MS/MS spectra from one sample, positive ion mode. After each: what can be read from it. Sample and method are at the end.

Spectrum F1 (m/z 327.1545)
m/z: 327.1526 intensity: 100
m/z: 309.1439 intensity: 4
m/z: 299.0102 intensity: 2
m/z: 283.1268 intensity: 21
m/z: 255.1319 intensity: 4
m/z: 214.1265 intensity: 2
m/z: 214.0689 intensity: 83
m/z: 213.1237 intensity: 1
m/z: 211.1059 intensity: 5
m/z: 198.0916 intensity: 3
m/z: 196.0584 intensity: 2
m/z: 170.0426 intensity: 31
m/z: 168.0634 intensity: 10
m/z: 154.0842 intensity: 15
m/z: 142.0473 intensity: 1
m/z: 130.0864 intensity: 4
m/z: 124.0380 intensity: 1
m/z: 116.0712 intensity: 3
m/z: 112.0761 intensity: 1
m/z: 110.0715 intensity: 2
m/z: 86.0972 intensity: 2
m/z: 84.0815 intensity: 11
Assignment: C13H24N2NaO6+; most likely C13H24N2O6 as [M+Na]+. No structure assigned. Confidence 0.73. Observed at 2.1 min.
Peaks: 84.0815 C5H10N+ | 130.0864 C6H12NO2+ | 154.0842 C6H13NNaO2+ | 168.0634 C6H11NNaO3+ | 170.0426 C5H9NNaO4+ | 211.1059 C8H16N2NaO3+ | 214.0689 C7H13NNaO5+ | 255.1319 C10H20N2NaO4+ (C3H4O2 lost) | 283.1268 C11H20N2NaO5+ (C2H4O lost) | 309.1439 C13H22N2NaO5+ (H2O lost) | 327.1526 C13H24N2NaO6+ precursor

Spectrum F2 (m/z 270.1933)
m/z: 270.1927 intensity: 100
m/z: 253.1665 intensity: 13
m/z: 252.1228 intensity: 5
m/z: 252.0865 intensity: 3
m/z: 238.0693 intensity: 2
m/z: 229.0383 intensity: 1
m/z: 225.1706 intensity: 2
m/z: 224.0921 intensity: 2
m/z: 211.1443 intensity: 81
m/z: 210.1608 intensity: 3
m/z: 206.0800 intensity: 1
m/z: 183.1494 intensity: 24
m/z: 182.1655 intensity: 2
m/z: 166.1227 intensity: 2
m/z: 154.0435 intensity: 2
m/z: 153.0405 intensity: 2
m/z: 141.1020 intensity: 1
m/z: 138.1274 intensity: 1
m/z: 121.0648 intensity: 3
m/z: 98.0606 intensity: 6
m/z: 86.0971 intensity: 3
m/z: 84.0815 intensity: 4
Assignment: [M+H]+ of C12H23N5O2; a weak lead is cyclo(L-Leu-Arg), CC(C)CC1NC(=O)C(CCCNC(=N)N)NC1=O or something close to it. Class: Carboxylic acids and derivatives. Confidence 0.50. Observed at 1.8 min.
Possible structures for C12H23N5O2 [M+H]+ (probability): cyclo(L-Leu-Arg), CC(C)CC1NC(=O)C(CCCNC(=N)N)NC1=O: 0.42 | CCC(C)C1NC(=O)C(CCCNC(=N)N)NC1=O (in silico): 0.08 | other: 0.50
Peaks: 84.0815 C5H10N+ | 86.0971 C5H12N+ | 98.0606 C5H8NO+ | 183.1494 C10H19N2O+ (C2H5N3O lost) | 211.1443 C11H19N2O2+ (CH5N3 lost) | 253.1665 C12H21N4O2+ (NH3 lost) | 270.1927 C12H24N5O2+ precursor

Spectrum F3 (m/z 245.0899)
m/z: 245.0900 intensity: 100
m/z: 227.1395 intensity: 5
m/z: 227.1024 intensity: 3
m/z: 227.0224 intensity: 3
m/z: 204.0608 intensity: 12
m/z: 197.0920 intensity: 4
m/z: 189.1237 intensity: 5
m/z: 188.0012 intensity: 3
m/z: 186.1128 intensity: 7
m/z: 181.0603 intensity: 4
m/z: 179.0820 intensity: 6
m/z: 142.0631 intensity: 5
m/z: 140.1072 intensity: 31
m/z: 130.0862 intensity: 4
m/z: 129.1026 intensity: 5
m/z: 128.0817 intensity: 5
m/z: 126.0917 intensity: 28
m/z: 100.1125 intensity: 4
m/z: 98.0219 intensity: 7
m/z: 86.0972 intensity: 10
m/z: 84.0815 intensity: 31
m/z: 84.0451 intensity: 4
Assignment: C11H14N2NaO3+; most likely C11H14N2O3 as [M+Na]+. No structure assigned. This scan alone may not settle the call. Confidence 0.92. Observed at 1.8 min.
Possible structures for C11H14N2O3 [M+Na]+ (probability): Glycyl-phenylalanine, NCC(=O)NC(Cc1ccccc1)C(=O)O: 0.18 | other: 0.82
Peaks: 84.0451 C4H6NO+ | 84.0815 C5H10N+ | 86.0972 C5H12N+ | 98.0219 C2H5NNaO2+ | 126.0917 C7H12NO+ | 130.0862 C6H12NO2+ | 140.1072 C8H14NO+ | 142.0631 C8H9NNa+ | 179.0820 C9H11N2O2+ (C2H3NaO lost) | 181.0603 C8H9N2O3+ (C3H5Na lost) | 197.0920 C9H13N2O3+ (C2HNa lost) | 245.0900 C11H14N2NaO3+ precursor

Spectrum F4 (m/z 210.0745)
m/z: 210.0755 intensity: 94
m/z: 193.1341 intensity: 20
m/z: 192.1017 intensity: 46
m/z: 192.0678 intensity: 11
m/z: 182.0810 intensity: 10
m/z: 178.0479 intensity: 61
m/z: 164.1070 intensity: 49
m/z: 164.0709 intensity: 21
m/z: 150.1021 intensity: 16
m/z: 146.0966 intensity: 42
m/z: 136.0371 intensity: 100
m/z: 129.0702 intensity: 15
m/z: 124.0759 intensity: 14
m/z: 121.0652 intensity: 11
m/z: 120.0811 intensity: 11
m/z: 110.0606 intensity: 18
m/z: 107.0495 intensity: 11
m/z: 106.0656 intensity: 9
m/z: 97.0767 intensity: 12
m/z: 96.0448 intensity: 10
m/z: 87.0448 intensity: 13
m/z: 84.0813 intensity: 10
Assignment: Tentative composition C8H13NNaO4+. Confidence 0.63. Observed at 2.0 min.
Peaks: 84.0813 C5H10N+ | 87.0448 C4H7O2+ | 96.0448 C5H6NO+ | 106.0656 C7H8N+ | 107.0495 C7H7O+ | 110.0606 C6H8NO+ | 121.0652 C8H9O+ (H4NNaO3 lost) | 124.0759 C7H10NO+ (CH3NaO3 lost) | 136.0371 C5H7NNaO2+ (C3H6O2 lost) | 178.0479 C7H9NNaO3+ (CH4O lost) | 210.0755 C8H13NNaO4+ precursor

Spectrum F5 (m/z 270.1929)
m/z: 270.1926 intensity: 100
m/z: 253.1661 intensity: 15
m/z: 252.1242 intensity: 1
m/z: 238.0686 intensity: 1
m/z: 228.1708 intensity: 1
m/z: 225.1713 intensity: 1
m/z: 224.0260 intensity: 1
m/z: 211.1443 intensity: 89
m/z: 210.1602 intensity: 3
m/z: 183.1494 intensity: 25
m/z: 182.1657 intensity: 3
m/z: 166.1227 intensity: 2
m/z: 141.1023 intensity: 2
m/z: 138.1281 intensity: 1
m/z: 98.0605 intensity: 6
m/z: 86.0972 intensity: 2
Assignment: [M+H]+ of C12H23N5O2; a weak lead is cyclo(L-Leu-Arg), CC(C)CC1NC(=O)C(CCCNC(=N)N)NC1=O or something close to it. Class: Carboxylic acids and derivatives. Confidence 0.51. Observed at 2.0 min.
Possible structures for C12H23N5O2 [M+H]+ (probability): cyclo(L-Leu-Arg), CC(C)CC1NC(=O)C(CCCNC(=N)N)NC1=O: 0.36 | CCC(C)C1NC(=O)C(CCCNC(=N)N)NC1=O (in silico): 0.08 | other: 0.56
Peaks: 98.0605 C5H8NO+ | 183.1494 C10H19N2O+ (C2H5N3O lost) | 211.1443 C11H19N2O2+ (CH5N3 lost) | 253.1661 C12H21N4O2+ (NH3 lost) | 270.1926 C12H24N5O2+ precursor

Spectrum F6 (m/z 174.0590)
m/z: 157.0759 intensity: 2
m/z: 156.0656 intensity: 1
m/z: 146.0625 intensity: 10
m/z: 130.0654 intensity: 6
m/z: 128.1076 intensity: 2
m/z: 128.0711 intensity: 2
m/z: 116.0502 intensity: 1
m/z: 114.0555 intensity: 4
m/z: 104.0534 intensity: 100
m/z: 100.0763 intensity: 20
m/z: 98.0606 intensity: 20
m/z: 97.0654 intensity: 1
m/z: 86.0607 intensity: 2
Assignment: Tentatively N-acetyl-dl-methionine, CSCCC(NC(C)=O)C(=O)O (C7H13NO3S, [M+H-H2O]+). Class: Carboxylic acids and derivatives. Confidence 0.57. Observed at 2.0 min.
Possible structures for C7H13NO3S [M+H-H2O]+ (probability): N-acetyl-dl-methionine, CSCCC(NC(C)=O)C(=O)O: 0.57 | other: 0.43
Peaks: 98.0606 C5H8NO+ (C2H4OS lost) | 100.0763 C5H10NO+ (C2H2OS lost) | 104.0534 C4H10NS+ (C3H2O2 lost) | 114.0555 C5H8NO2+ (C2H4S lost)

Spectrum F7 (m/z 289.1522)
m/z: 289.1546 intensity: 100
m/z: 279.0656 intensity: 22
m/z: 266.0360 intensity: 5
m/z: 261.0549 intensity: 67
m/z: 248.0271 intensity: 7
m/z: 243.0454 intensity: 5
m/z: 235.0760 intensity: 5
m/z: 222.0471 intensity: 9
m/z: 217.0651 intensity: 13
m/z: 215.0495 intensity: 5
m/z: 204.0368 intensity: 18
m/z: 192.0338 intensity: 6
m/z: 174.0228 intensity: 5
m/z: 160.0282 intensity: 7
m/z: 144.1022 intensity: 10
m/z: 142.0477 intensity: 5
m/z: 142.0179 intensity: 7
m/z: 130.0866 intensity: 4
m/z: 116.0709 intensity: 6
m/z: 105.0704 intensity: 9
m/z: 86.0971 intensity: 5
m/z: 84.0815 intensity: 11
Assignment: Composition C14H22N2NaO3+; not identified further. This ion alone may not settle the call. Observed at 2.1 min.

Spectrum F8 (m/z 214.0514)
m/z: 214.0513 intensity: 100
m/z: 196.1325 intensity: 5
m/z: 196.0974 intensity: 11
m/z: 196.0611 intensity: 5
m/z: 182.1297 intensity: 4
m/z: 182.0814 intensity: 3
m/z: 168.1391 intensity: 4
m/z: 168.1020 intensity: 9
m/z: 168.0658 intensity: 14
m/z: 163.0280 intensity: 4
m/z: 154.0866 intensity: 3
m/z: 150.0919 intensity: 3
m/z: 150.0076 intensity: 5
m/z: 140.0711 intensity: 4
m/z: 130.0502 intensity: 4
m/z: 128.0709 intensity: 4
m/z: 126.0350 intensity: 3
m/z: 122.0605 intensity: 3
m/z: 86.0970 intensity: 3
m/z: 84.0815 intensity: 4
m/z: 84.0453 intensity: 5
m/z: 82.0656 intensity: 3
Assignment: Tentative composition C7H13NNaO3S+. Observed at 1.9 min.

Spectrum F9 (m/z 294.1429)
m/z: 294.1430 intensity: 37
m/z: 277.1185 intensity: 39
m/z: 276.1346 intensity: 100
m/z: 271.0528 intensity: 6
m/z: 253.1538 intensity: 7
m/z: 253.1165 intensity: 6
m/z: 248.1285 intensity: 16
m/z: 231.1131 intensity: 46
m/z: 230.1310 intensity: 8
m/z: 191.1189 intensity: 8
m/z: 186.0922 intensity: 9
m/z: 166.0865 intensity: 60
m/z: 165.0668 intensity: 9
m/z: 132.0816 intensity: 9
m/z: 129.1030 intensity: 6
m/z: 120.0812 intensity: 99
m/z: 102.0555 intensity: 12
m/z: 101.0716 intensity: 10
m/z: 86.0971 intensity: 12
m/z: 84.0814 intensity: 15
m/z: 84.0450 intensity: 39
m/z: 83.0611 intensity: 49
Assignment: [M+H]+ of C14H19N3O4; a weak lead is Gln-Phe, NC(=O)CCC(N)C(=O)NC(Cc1ccccc1)C(=O)O or something close to it. Class: Carboxylic acids and derivatives. Confidence 0.67. Observed at 1.8 min.
Possible structures for C14H19N3O4 [M+H]+ (probability): Gln-Phe, NC(=O)CCC(N)C(=O)NC(Cc1ccccc1)C(=O)O: 0.67 | other: 0.33
Peaks: 83.0611 C4H7N2+ | 84.0450 C4H6NO+ | 84.0814 C5H10N+ | 86.0971 C5H12N+ | 101.0716 C4H9N2O+ | 102.0555 C4H8NO2+ | 120.0812 C8H10N+ | 129.1030 C6H13N2O+ | 132.0816 C9H10N+ | 165.0668 C8H9N2O2+ | 166.0865 C9H12NO2+ | 186.0922 C12H12NO+ | 191.1189 C11H15N2O+ | 231.1131 C13H15N2O2+ (CH5NO2 lost) | 276.1346 C14H18N3O3+ (H2O lost) | 277.1185 C14H17N2O4+ (NH3 lost) | 294.1430 C14H20N3O4+ precursor

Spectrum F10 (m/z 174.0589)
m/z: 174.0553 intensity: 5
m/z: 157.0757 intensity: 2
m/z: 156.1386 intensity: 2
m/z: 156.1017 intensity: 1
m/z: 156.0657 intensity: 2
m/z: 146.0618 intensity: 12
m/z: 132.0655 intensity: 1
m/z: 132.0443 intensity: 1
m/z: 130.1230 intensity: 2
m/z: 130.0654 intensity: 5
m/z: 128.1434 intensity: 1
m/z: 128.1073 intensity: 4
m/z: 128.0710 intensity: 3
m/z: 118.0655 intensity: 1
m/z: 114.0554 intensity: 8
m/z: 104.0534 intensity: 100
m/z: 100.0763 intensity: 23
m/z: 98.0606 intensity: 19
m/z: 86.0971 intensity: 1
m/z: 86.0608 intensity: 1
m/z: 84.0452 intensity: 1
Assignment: Tentatively N-acetyl-dl-methionine, CSCCC(NC(C)=O)C(=O)O (C7H13NO3S, [M+H-H2O]+). Class: Carboxylic acids and derivatives. Confidence 0.57. Observed at 1.9 min.
Possible structures for C7H13NO3S [M+H-H2O]+ (probability): N-acetyl-dl-methionine, CSCCC(NC(C)=O)C(=O)O: 0.57 | other: 0.43
Peaks: 98.0606 C5H8NO+ (C2H4OS lost) | 100.0763 C5H10NO+ (C2H2OS lost) | 104.0534 C4H10NS+ (C3H2O2 lost) | 114.0554 C5H8NO2+ (C2H4S lost)

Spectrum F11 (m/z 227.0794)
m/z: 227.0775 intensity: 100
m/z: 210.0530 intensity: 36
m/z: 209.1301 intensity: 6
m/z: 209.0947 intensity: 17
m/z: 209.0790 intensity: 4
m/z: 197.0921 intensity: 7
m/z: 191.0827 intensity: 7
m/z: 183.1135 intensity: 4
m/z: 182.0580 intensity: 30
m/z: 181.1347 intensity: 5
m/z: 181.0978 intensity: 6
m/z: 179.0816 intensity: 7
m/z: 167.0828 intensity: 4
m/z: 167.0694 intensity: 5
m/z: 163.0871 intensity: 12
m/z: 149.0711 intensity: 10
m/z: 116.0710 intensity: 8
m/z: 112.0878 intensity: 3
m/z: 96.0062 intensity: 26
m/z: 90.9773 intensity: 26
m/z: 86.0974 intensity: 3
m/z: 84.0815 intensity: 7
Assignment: Neutral losses: NH3 to 210.0530, CH3NO to 182.0580. Fragments with one fitting formula: 116.0710 C5H10NO2+, 86.0974 C5H12N+, 84.0815 C5H10N+. Observed at 1.8 min.

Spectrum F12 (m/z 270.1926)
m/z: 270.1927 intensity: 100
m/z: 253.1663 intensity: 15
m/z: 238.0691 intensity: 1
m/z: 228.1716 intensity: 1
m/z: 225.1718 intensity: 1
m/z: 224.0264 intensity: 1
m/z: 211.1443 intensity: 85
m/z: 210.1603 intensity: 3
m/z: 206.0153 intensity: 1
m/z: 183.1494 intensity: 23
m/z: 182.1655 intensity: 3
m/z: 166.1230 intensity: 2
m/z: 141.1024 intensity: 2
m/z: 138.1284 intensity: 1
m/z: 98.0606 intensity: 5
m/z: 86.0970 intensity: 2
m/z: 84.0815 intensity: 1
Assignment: [M+H]+ of C12H23N5O2; a weak lead is cyclo(L-Leu-Arg), CC(C)CC1NC(=O)C(CCCNC(=N)N)NC1=O or something close to it. Class: Carboxylic acids and derivatives. Confidence 0.51. Observed at 2.1 min.
Possible structures for C12H23N5O2 [M+H]+ (probability): cyclo(L-Leu-Arg), CC(C)CC1NC(=O)C(CCCNC(=N)N)NC1=O: 0.36 | CCC(C)C1NC(=O)C(CCCNC(=N)N)NC1=O (in silico): 0.08 | other: 0.56
Peaks: 98.0606 C5H8NO+ | 183.1494 C10H19N2O+ (C2H5N3O lost) | 211.1443 C11H19N2O2+ (CH5N3 lost) | 253.1663 C12H21N4O2+ (NH3 lost) | 270.1927 C12H24N5O2+ precursor

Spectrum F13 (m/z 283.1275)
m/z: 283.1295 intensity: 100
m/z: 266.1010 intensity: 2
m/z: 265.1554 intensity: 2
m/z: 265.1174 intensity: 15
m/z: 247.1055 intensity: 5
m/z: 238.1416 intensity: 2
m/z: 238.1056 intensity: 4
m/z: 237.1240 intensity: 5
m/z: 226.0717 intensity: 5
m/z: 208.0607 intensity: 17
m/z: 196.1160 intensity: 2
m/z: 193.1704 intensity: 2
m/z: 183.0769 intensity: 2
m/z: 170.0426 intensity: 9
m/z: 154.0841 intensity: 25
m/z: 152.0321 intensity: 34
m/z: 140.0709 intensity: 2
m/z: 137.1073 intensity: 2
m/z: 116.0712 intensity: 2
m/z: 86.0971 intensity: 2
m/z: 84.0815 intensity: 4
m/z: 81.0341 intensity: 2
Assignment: Neutral losses: H2O to 265.1174, CH3NO to 238.1056, C5H7NO3 to 154.0841. Fragments with one fitting formula: 140.0709 C7H10NO2+, 137.1073 C8H13N2+, 116.0712 C5H10NO2+, 86.0971 C5H12N+, 84.0815 C5H10N+, 81.0341 C5H5O+. Tentative formulas, best first: C11H20N2NaO5+ (score 0.13, explains 83%). Observed at 1.9 min.

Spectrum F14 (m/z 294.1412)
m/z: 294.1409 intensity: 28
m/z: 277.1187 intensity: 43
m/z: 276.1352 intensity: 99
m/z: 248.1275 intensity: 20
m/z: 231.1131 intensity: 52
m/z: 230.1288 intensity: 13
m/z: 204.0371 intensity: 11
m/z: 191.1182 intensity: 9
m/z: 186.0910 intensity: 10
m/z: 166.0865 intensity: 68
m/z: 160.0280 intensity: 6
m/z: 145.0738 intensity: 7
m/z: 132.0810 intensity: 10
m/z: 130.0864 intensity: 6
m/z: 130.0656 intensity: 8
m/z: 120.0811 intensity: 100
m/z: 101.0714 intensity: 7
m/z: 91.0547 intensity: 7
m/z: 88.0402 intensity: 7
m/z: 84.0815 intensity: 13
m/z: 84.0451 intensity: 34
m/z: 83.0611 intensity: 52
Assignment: Fragments with one fitting formula: 120.0811 C8H10N+, 101.0714 C4H9N2O+, 91.0547 C7H7+, 88.0402 C3H6NO2+, 84.0815 C5H10N+, 84.0451 C4H6NO+, 83.0611 C4H7N2+. Observed at 2.0 min.

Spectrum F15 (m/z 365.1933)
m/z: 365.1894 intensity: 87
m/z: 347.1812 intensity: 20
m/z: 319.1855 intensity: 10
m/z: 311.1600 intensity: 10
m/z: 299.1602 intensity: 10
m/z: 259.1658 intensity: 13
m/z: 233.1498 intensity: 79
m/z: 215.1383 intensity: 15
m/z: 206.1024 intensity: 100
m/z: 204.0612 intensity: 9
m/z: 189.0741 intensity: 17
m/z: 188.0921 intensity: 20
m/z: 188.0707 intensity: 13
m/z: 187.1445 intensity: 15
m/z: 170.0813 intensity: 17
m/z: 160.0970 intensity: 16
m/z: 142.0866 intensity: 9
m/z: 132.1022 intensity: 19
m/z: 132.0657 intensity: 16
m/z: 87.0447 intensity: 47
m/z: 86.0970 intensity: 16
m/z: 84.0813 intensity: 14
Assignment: Tentative formulas, best first: C15H29N2O8+ (score 0.62, explains 91%). Top candidate: [M+H]+ of C15H28N2O8. Assuming C15H29N2O8+: fragments: 347.1812 C15H27N2O7+, 319.1855 C14H27N2O6+, 311.1600 C15H23N2O5+, 299.1602 C14H23N2O5+, 259.1658 C12H23N2O4+, 233.1498 C10H21N2O4+, 206.1024 C8H16NO5+, 188.0921 C8H14NO4+, 188.0707 C11H10NO2+, 187.1445 C9H19N2O2+, 170.0813 C8H12NO3+, 160.0970 C7H14NO3+, 142.0866 C7H12NO2+, 132.1022 C6H14NO2+, 132.0657 C5H10NO3+, 87.0447 C4H7O2+, 86.0970 C5H12N+, 84.0813 C5H10N+. Observed at 1.9 min.

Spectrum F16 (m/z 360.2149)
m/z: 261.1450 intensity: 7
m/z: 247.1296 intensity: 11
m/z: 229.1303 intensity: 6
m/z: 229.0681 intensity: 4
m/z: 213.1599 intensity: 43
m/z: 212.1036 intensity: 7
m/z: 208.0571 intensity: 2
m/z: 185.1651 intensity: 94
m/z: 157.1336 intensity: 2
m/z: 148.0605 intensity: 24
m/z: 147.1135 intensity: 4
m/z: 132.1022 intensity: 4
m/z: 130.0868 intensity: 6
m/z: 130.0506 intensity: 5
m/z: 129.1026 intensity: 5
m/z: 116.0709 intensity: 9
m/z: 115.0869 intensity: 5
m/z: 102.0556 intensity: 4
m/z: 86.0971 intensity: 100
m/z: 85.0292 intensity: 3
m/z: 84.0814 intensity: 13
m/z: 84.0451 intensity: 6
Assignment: [M+H]+ of C16H29N3O6; a weak lead is Ile-Val-Glu, CCC(C)C(N)C(=O)NC(C(=O)NC(CCC(=O)O)C(=O)O)C(C)C or something close to it. Class: Polypeptides. Confidence 0.51. Observed at 1.8 min.
Possible structures for C16H29N3O6 [M+H]+ (probability): Leu-Val-Glu, CC(C)CC(N)C(=O)NC(C(=O)NC(CCC(=O)O)C(=O)O)C(C)C: 0.18 | Ile-Val-Glu, CCC(C)C(N)C(=O)NC(C(=O)NC(CCC(=O)O)C(=O)O)C(C)C: 0.09 | Val-Leu-Glu, CC(C)CC(NC(=O)C(N)C(C)C)C(=O)NC(CCC(=O)O)C(=O)O: 0.04 | other: 0.69
Peaks: 84.0451 C4H6NO+ | 84.0814 C5H10N+ | 86.0971 C5H12N+ | 115.0869 C5H11N2O+ | 116.0709 C5H10NO2+ | 129.1026 C6H13N2O+ | 130.0506 C5H8NO3+ | 130.0868 C6H12NO2+ | 147.1135 C6H15N2O2+ | 148.0605 C5H10NO4+ | 185.1651 C10H21N2O+ | 212.1036 C9H14N3O3+ | 213.1599 C11H21N2O2+ | 247.1296 C10H19N2O5+ | 261.1450 C11H21N2O5+ (C5H9NO lost)

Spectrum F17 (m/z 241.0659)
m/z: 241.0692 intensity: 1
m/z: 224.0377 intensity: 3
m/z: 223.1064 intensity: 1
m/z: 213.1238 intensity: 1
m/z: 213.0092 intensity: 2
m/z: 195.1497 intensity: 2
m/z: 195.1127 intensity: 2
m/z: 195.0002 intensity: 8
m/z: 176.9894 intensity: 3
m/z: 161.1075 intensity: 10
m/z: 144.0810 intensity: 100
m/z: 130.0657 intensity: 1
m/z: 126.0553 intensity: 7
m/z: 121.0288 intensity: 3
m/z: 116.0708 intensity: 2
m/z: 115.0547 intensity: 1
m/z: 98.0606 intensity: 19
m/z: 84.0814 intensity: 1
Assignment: [M+H]+ of C10H12N2O3S, probably 2-(1H-indol-3-yl)ethylsulfamic acid, O=S(=O)(O)NCCc1c[nH]c2ccccc12. Confidence 0.74. Observed at 1.8 min.
Possible structures for C10H12N2O3S [M+H]+ (probability): 2-(1H-indol-3-yl)ethylsulfamic acid, O=S(=O)(O)NCCc1c[nH]c2ccccc12: 0.74 | other: 0.26
Peaks: 98.0606 C5H8NO+ | 126.0553 C6H8NO2+ | 144.0810 C10H10N+ (H3NO3S lost) | 161.1075 C10H13N2+ (SO3 lost)

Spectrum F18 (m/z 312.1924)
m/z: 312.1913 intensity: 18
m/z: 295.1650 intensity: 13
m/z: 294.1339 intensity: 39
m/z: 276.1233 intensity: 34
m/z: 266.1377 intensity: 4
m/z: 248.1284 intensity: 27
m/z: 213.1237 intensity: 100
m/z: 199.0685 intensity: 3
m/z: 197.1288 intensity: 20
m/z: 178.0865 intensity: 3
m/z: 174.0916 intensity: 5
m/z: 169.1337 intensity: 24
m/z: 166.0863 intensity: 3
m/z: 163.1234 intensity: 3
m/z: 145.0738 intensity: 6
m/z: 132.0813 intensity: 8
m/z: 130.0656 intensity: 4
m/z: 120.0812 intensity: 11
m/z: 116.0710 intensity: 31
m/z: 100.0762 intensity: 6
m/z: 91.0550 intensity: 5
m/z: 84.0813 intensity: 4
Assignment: Likely Val-pro-pro, CC(C)C(N)C(=O)N1CCCC1C(=O)N1CCCC1C(=O)O or a close isomer (C15H25N3O4, [M+H]+). Confidence 0.86. Observed at 1.8 min.
Possible structures for C15H25N3O4 [M+H]+ (probability): Val-pro-pro, CC(C)C(N)C(=O)N1CCCC1C(=O)N1CCCC1C(=O)O: 0.45 | other: 0.55
Peaks: 91.0550 C7H7+ | 100.0762 C5H10NO+ | 116.0710 C5H10NO2+ | 120.0812 C8H10N+ | 132.0813 C9H10N+ | 169.1337 C9H17N2O+ | 197.1288 C10H17N2O2+ | 213.1237 C10H17N2O3+ (C5H9NO lost) | 248.1284 C14H18NO3+ (CH8N2O lost) | 295.1650 C15H23N2O4+ (NH3 lost) | 312.1913 C15H26N3O4+ precursor

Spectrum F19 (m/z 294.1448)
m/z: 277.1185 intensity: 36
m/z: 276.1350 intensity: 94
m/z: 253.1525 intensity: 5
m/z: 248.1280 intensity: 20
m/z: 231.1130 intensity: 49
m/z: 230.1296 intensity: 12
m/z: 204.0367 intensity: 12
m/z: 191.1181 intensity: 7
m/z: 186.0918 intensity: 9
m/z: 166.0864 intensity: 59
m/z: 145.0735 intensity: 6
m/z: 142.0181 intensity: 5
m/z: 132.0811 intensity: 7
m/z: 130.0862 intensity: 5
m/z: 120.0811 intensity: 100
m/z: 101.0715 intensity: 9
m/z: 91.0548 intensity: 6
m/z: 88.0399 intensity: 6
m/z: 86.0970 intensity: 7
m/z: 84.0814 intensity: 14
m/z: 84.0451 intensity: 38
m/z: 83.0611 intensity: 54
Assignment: [M+H]+ of C14H19N3O4; a weak lead is Gln-Phe, NC(=O)CCC(N)C(=O)NC(Cc1ccccc1)C(=O)O or something close to it. Class: Carboxylic acids and derivatives. Confidence 0.67. Observed at 2.0 min.
Possible structures for C14H19N3O4 [M+H]+ (probability): Gln-Phe, NC(=O)CCC(N)C(=O)NC(Cc1ccccc1)C(=O)O: 0.67 | other: 0.33
Peaks: 83.0611 C4H7N2+ | 84.0451 C4H6NO+ | 84.0814 C5H10N+ | 86.0970 C5H12N+ | 88.0399 C3H6NO2+ | 91.0548 C7H7+ | 101.0715 C4H9N2O+ | 120.0811 C8H10N+ | 130.0862 C6H12NO2+ | 132.0811 C9H10N+ | 166.0864 C9H12NO2+ | 186.0918 C12H12NO+ | 191.1181 C11H15N2O+ | 230.1296 C13H16N3O+ (CH2O2 + H2O lost) | 231.1130 C13H15N2O2+ (CH5NO2 lost) | 276.1350 C14H18N3O3+ (H2O lost) | 277.1185 C14H17N2O4+ (NH3 lost)

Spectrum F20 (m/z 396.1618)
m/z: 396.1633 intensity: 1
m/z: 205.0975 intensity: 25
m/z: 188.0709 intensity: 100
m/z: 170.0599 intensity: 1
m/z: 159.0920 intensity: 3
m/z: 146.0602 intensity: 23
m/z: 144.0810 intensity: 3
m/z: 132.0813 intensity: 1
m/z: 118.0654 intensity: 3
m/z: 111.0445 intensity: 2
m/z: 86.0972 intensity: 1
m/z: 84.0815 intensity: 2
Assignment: Tentative composition C17H27NNaO8+. This ion alone may not settle the call. Confidence 0.67. Observed at 2.1 min.
Peaks: 146.0602 C9H8NO+ | 188.0709 C11H10NO2+ | 396.1633 C17H27NNaO8+ precursor

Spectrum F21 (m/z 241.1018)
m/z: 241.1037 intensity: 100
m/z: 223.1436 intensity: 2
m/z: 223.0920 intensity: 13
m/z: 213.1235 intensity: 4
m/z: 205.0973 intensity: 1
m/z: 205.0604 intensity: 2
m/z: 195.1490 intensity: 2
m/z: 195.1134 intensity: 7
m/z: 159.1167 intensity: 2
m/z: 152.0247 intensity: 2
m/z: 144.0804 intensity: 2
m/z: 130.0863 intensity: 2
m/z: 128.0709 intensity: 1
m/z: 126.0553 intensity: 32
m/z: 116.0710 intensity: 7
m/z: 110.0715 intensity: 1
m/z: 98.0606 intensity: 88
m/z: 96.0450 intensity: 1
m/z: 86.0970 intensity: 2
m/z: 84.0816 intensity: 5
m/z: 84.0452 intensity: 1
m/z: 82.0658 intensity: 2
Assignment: Neutral losses: H2O to 223.0920. Fragments with one fitting formula: 126.0553 C6H8NO2+, 116.0710 C5H10NO2+, 98.0606 C5H8NO+, 84.0816 C5H10N+. Observed at 2.1 min.

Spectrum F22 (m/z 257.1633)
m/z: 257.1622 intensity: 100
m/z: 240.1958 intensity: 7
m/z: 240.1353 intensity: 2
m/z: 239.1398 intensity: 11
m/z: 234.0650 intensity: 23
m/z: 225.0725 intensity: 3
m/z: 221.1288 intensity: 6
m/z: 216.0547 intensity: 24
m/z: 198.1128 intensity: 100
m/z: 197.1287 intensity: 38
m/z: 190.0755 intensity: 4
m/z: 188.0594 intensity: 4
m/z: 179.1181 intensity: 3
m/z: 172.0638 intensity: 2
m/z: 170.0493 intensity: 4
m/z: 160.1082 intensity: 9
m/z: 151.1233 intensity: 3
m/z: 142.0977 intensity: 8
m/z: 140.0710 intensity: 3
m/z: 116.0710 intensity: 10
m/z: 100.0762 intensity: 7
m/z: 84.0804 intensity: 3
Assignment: Fragments with one fitting formula: 100.0762 C5H10NO+. Observed at 2.0 min.

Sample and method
Organism or sample type: Mus musculus
Acquired on: Q Exactive
Study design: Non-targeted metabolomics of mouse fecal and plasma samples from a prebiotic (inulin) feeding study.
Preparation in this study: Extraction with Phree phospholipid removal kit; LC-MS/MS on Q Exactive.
Extract: Phree phospholipid removal kit
Treatment: inulin prebiotic
Material: feces
Dataset: Plasma and Fecal Samples
Repository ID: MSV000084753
